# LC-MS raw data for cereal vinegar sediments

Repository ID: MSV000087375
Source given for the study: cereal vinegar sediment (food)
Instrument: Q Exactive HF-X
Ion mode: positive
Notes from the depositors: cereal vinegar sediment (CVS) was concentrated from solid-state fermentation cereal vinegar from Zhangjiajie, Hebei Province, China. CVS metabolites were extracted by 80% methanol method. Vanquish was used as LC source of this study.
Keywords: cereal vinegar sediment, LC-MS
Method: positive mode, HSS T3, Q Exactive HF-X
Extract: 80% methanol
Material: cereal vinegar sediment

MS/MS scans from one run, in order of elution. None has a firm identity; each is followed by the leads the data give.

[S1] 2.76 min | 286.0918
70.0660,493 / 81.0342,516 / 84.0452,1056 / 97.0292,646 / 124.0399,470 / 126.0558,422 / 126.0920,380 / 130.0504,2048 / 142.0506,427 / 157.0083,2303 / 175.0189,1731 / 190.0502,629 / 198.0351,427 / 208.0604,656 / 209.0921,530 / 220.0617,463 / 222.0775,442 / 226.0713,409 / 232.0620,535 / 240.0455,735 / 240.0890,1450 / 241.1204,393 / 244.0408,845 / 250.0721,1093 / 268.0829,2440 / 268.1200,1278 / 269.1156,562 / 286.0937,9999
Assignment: Tentative composition C12H16NO7+. Estimated probability 0.56.
Annotated peaks: m/z 286.0937 precursor | m/z 268.0829 C12H14NO6+ | m/z 250.0721 C12H12NO5+ | m/z 232.0620 C12H10NO4+ | m/z 226.0713 C10H12NO5+ | m/z 222.0775 C11H12NO4+ | m/z 220.0617 C11H10NO4+ | m/z 208.0604 C10H10NO4+ | m/z 190.0502 C10H8NO3+ | m/z 142.0506 C6H8NO3+ | m/z 130.0504 C5H8NO3+ | m/z 126.0920 C7H12NO+ | m/z 126.0558 C6H8NO2+ | m/z 124.0399 C6H6NO2+ | m/z 97.0292 C5H5O2+ | m/z 84.0452 C4H6NO+ | m/z 81.0342 C5H5O+ | m/z 70.0660 C4H8N+

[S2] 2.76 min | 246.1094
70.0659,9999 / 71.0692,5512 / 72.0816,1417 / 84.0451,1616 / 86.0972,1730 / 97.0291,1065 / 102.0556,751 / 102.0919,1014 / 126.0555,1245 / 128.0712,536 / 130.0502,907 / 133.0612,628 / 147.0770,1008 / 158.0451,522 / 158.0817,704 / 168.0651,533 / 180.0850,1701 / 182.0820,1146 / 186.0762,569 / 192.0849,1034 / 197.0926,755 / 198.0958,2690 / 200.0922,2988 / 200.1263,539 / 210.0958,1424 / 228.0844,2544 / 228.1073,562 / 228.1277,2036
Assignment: Small ions: 158.0817 C7H12NO3+, 147.0770 C5H11N2O3+, 130.0502 C5H8NO3+, 128.0712 C6H10NO2+, 126.0555 C6H8NO2+, 102.0919 C5H12NO+, 102.0556 C4H8NO2+, 97.0291 C5H5O2+, 86.0972 C5H12N+, 84.0451 C4H6NO+, 72.0816 C4H10N+, 70.0659 C4H8N+. Commonly read as 86.0972 (leucine or isoleucine immonium), 84.0451 (glutamate or glutamine fragment), 70.0659 (proline immonium), though other structures fit.

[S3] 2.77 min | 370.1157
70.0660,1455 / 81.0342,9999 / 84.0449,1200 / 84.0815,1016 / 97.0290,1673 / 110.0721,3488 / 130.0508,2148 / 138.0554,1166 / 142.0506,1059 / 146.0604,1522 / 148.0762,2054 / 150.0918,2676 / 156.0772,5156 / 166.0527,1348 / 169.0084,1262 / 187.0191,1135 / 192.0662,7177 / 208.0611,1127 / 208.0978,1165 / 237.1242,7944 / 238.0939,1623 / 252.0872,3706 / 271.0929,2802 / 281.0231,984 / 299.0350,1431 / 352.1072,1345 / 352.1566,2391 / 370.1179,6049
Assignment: Losses from the precursor: H2O to 352.1072. Small ions: 156.0772 C6H10N3O2+, 150.0918 C9H12NO+, 142.0506 C6H8NO3+, 138.0554 C7H8NO2+, 130.0508 C5H8NO3+, 110.0721 C5H8N3+, 97.0290 C5H5O2+, 84.0815 C5H10N+, 84.0449 C4H6NO+, 81.0342 C5H5O+, 70.0660 C4H8N+. Commonly read as 110.0721 (histidine immonium), though other structures fit.

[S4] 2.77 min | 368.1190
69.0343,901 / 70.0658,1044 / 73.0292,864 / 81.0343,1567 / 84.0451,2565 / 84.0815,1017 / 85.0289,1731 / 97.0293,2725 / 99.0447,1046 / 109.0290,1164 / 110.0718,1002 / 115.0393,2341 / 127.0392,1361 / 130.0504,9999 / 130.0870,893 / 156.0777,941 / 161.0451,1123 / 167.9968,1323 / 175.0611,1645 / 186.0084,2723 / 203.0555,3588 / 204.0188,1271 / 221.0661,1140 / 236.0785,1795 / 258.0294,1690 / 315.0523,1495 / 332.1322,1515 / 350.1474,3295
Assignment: Tentative composition C13H22NO11+. Estimated probability 0.51.
Annotated peaks: m/z 236.0785 C8H14NO7+ | m/z 221.0661 C8H13O7+ | m/z 203.0555 C8H11O6+ | m/z 175.0611 C7H11O5+ | m/z 161.0451 C6H9O5+ | m/z 130.0870 C6H12NO2+ | m/z 130.0504 C5H8NO3+ | m/z 127.0392 C6H7O3+ | m/z 115.0393 C5H7O3+ | m/z 109.0290 C6H5O2+ | m/z 99.0447 C5H7O2+ | m/z 97.0293 C5H5O2+ | m/z 85.0289 C4H5O2+ | m/z 84.0815 C5H10N+ | m/z 84.0451 C4H6NO+ | m/z 81.0343 C5H5O+ | m/z 73.0292 C3H5O2+ | m/z 70.0658 C4H8N+ | m/z 69.0343 C4H5O+

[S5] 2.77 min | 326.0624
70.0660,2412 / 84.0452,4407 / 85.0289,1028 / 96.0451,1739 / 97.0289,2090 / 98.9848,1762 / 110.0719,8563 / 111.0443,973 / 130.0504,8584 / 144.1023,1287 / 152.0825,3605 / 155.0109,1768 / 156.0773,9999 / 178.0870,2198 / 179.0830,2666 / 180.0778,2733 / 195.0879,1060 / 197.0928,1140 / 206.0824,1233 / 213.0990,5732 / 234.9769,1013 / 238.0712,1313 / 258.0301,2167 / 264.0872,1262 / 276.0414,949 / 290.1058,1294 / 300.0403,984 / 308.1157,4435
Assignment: Small ions: 156.0773 C6H10N3O2+, 152.0825 C7H10N3O+, 144.1023 C7H14NO2+, 130.0504 C5H8NO3+, 111.0443 C6H7O2+, 110.0719 C5H8N3+, 97.0289 C5H5O2+, 96.0451 C5H6NO+, 85.0289 C4H5O2+, 84.0452 C4H6NO+, 70.0660 C4H8N+. Commonly read as 110.0719 (histidine immonium), 84.0452 (glutamate or glutamine fragment), 70.0660 (proline immonium), though other structures fit.

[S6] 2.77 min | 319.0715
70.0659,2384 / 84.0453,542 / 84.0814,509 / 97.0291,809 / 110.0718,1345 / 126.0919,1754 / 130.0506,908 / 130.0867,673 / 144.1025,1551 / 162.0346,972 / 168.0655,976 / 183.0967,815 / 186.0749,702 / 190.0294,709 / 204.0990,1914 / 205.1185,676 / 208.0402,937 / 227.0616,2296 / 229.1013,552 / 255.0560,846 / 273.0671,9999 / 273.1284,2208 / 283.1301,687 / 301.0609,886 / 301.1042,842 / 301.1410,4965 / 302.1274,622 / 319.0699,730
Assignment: Losses from the precursor: CH2O2 to 273.0671. Small ions: 144.1025 C7H14NO2+, 130.0867 C6H12NO2+, 130.0506 C5H8NO3+, 126.0919 C7H12NO+, 110.0718 C5H8N3+, 97.0291 C5H5O2+, 84.0814 C5H10N+, 84.0453 C4H6NO+, 70.0659 C4H8N+. Commonly read as 70.0659 (proline immonium), though other structures fit.

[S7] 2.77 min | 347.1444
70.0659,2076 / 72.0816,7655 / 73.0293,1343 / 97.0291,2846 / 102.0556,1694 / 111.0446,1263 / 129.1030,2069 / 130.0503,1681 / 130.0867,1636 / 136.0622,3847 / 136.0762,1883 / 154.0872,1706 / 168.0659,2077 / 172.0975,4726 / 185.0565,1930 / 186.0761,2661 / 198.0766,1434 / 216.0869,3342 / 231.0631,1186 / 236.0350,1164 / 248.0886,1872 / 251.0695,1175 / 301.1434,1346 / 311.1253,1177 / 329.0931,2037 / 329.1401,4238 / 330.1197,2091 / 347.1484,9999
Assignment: Likely formula C14H22N2O8 ([M+H]+, ion C14H23N2O8+). Estimated probability 0.83.
Annotated peaks: m/z 347.1484 precursor | m/z 330.1197 C14H20NO8+ | m/z 311.1253 C14H19N2O6+ | m/z 231.0631 C8H11N2O6+ | m/z 216.0869 C9H14NO5+ | m/z 198.0766 C9H12NO4+ | m/z 186.0761 C8H12NO4+ | m/z 185.0565 C7H9N2O4+ | m/z 172.0975 C8H14NO3+ | m/z 168.0659 C8H10NO3+ | m/z 154.0872 C8H12NO2+ | m/z 136.0762 C8H10NO+ | m/z 130.0867 C6H12NO2+ | m/z 130.0503 C5H8NO3+ | m/z 129.1030 C6H13N2O+ | m/z 111.0446 C6H7O2+ | m/z 102.0556 C4H8NO2+ | m/z 97.0291 C5H5O2+ | m/z 73.0293 C3H5O2+ | m/z 72.0816 C4H10N+ | m/z 70.0659 C4H8N+

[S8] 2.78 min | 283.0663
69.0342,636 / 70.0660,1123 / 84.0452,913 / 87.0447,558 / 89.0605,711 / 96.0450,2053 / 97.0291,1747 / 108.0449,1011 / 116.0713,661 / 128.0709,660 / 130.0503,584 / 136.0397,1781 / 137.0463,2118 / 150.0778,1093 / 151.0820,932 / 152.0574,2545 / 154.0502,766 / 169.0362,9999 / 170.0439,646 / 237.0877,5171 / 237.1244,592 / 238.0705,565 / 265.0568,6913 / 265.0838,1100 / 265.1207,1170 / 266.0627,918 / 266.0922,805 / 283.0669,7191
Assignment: Probably not a sample metabolite as such: calcium adduct ion, CaC10H17N3O2S+. Estimated probability 0.51.

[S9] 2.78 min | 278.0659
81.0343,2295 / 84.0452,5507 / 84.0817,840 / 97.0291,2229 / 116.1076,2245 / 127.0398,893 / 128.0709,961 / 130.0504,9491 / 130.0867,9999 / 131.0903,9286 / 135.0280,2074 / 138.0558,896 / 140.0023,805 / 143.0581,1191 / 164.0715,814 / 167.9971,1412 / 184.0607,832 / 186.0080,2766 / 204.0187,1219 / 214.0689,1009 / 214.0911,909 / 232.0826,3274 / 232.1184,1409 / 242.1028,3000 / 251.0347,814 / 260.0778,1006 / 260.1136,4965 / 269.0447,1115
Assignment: Small ions: 138.0558 C7H8NO2+, 130.0504 C5H8NO3+, 127.0398 C6H7O3+, 97.0291 C5H5O2+, 84.0817 C5H10N+, 84.0452 C4H6NO+, 81.0343 C5H5O+. Commonly read as 84.0452 (glutamate or glutamine fragment), though other structures fit.

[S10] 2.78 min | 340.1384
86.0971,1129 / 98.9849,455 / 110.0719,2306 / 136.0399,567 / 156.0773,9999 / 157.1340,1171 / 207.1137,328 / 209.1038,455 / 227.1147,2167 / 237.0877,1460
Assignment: Small ions: 157.1340 C8H17N2O+, 156.0773 C6H10N3O2+, 110.0719 C5H8N3+, 86.0971 C5H12N+. Commonly read as 110.0719 (histidine immonium), though other structures fit.

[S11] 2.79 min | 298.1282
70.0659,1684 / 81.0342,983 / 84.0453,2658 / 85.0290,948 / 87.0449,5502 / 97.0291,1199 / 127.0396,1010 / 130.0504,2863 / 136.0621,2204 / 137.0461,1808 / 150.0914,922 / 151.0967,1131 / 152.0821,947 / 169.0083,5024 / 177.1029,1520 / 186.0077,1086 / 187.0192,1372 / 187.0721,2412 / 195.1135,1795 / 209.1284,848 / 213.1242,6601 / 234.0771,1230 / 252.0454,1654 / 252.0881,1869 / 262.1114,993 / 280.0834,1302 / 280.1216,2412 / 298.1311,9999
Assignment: Ion formula C14H20NO6+; adduct and structure open. A better scan would help confirm this.

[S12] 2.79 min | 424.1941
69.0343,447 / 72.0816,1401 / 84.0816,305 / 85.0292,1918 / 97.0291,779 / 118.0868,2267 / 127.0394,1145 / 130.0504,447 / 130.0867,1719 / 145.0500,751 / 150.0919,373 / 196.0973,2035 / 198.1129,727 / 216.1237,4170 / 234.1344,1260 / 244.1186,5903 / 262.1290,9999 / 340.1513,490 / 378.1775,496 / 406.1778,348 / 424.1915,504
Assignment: Formula candidates: C19H31NNaO8+ (95% of fragment height). Small ions: 130.0867 C6H12NO2+, 127.0394 C6H7O3+, 118.0868 C5H12NO2+, 97.0291 C5H5O2+, 85.0292 C4H5O2+, 72.0816 C4H10N+.

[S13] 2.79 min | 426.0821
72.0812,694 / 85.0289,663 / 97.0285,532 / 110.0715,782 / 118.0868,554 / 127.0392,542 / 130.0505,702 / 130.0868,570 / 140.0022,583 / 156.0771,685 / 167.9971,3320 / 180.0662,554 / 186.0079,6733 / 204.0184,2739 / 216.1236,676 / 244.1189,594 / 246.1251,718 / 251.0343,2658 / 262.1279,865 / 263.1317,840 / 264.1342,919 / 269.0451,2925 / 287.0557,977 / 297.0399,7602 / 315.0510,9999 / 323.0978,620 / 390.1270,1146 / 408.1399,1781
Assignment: Losses from the precursor: C5H7NO3 to 297.0399. Small ions: 156.0771 C6H10N3O2+, 130.0868 C6H12NO2+, 130.0505 C5H8NO3+, 127.0392 C6H7O3+, 118.0868 C5H12NO2+, 110.0715 C5H8N3+, 97.0285 C5H5O2+, 85.0289 C4H5O2+, 72.0812 C4H10N+.

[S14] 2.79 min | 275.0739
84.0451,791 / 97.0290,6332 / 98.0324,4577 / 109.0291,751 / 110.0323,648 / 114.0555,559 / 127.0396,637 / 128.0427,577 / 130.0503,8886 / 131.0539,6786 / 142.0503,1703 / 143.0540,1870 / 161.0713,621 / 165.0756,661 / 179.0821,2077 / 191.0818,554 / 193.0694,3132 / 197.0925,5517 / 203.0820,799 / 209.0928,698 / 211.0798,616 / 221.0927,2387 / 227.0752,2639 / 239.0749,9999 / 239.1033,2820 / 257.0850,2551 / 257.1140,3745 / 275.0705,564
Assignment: Small ions: 142.0503 C6H8NO3+, 130.0503 C5H8NO3+, 114.0555 C5H8NO2+, 109.0291 C6H5O2+, 97.0290 C5H5O2+, 84.0451 C4H6NO+.

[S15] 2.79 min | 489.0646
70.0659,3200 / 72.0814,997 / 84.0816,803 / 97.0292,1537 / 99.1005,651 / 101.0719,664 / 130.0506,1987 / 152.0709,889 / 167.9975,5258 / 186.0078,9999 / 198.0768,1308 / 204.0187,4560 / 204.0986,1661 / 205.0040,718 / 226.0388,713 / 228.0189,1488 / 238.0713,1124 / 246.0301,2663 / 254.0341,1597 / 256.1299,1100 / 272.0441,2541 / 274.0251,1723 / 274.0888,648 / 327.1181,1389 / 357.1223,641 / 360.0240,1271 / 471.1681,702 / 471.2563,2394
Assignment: Losses from the precursor: C5H7NO3 to 360.0240. Small ions: 130.0506 C5H8NO3+, 101.0719 C4H9N2O+, 97.0292 C5H5O2+, 84.0816 C5H10N+, 72.0814 C4H10N+, 70.0659 C4H8N+. Commonly read as 70.0659 (proline immonium), though other structures fit.
